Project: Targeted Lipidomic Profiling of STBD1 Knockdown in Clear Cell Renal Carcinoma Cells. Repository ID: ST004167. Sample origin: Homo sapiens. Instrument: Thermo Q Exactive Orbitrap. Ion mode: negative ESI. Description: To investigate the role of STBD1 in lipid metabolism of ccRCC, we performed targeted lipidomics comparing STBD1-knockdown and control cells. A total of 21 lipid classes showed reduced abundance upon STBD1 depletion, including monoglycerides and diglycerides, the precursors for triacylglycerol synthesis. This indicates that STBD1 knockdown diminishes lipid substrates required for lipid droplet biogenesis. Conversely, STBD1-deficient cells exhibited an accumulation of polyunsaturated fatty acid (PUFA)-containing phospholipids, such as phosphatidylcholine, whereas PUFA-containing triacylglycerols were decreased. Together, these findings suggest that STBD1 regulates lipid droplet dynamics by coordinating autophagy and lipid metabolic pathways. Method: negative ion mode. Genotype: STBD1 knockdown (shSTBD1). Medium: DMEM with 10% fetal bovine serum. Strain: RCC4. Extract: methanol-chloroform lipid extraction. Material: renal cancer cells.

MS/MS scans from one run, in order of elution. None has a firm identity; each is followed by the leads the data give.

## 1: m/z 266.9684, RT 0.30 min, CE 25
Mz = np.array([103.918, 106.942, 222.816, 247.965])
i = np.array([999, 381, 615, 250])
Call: Reads as inorganic or metal-containing ion.

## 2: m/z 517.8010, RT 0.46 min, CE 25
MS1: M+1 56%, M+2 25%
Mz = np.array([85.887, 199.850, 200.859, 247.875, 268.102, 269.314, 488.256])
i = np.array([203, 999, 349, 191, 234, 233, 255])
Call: Reads as inorganic or metal-containing ion.

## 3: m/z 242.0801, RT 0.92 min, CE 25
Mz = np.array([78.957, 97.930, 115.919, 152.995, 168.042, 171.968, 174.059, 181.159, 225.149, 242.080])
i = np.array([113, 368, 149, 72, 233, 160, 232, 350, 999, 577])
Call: Ion formula probably C7H17NO6P-. Another ion of the same compound would help confirm this. The spectrum may be mixed.

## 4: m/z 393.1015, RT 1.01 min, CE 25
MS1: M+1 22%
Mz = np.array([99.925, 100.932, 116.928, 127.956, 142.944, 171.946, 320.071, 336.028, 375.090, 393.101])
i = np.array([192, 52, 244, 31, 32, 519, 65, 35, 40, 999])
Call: Reads as metal adduct ion.

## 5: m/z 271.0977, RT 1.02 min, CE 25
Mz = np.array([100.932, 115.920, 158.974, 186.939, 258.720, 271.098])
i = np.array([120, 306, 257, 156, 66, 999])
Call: Ion formula probably C16H15O4-. The spectrum may be mixed.

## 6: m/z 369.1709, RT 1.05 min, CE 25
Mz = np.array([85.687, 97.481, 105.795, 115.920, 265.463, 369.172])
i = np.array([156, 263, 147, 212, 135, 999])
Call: Ion formula probably C22H25O5-. This scan alone may not settle the call.

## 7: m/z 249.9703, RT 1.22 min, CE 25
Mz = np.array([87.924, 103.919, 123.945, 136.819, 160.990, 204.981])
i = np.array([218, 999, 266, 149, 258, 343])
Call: Reads as inorganic or metal-containing ion. The spectrum may be mixed.

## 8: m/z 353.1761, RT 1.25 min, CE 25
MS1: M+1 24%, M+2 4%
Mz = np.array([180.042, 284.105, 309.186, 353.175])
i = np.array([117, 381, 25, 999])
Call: Ion formula probably C22H25O4-.
Peak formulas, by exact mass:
m/z 353.175 C22H25O4- precursor
m/z 309.186 C21H25O2- (CO2 lost)
m/z 284.105 C17H16O4-•
m/z 180.042 C9H8O4-•
